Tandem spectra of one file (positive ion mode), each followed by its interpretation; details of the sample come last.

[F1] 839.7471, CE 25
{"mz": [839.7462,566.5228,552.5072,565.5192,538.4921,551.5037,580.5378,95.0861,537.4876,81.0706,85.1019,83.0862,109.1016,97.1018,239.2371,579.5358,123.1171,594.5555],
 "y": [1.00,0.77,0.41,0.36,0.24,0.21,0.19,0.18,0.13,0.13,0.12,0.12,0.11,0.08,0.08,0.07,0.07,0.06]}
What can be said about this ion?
Composition C53H100NaO5+; not identified further. This ion alone may not settle the call. The spectrum may be mixed. Retention 16.8 min.

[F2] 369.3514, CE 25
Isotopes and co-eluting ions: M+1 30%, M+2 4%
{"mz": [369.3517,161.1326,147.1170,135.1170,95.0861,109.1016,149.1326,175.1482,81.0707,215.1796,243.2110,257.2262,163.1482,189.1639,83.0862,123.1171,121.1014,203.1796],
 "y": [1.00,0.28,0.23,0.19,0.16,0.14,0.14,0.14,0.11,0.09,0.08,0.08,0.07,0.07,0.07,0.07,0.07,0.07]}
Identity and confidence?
Tentatively 5-beta-cholestan-3-beta,6-beta-diol, CC(C)CCCC(C)C1CCC2C3CC(O)C4CC(O)CCC4(C)C3CCC12C or a related isomer (C27H48O2, [M+H-2H2O]+). Likely class: Steroids and steroid derivatives. Confidence 0.68. Retention 16.8 min.
Ranked candidates: Cholesterol, CC(C)CCCC(C)C1CCC2C3CC=C4CC(O)CCC4(C)C3CCC12C as [M+H-H2O]+ 30%; 5-beta-cholestan-3-beta,6-beta-diol, CC(C)CCCC(C)C1CCC2C3CC(O)C4CC(O)CCC4(C)C3CCC12C as [M+H-2H2O]+ 5%; something else 65%
Fragment ions: 81.0707 C6H9+; 83.0862 C6H11+; 95.0861 C7H11+; 109.1016 C8H13+; 121.1014 C9H13+; 123.1171 C9H15+; 135.1170 C10H15+; 147.1170 C11H15+; 149.1326 C11H17+; 161.1326 C12H17+; 163.1482 C12H19+; 175.1482 C13H19+; 189.1639 C14H21+; 203.1796 C15H23+; 215.1796 C16H23+; 243.2110 C18H27+; 369.3517 precursor

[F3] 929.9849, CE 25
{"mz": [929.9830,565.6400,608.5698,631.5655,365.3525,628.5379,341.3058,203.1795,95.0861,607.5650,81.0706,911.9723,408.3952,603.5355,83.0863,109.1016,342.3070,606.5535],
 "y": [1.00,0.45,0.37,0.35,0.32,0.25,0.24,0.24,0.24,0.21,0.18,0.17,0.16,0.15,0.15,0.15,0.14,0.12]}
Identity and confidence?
By mass alone: 109.1016 C8H13+, 95.0861 C7H11+, 83.0863 C6H11+, 81.0706 C6H9+. The spectrum may be mixed. Retention 16.8 min.

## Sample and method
Species: Homo sapiens
Acquired on: Thermo Q Exactive Orbitrap
Run details: material: renal cancer cells; strain: RCC4; genotype: STBD1 knockdown (shSTBD1); medium: DMEM with 10% fetal bovine serum; method: positive ion mode; extract: methanol-chloroform lipid extraction
Project: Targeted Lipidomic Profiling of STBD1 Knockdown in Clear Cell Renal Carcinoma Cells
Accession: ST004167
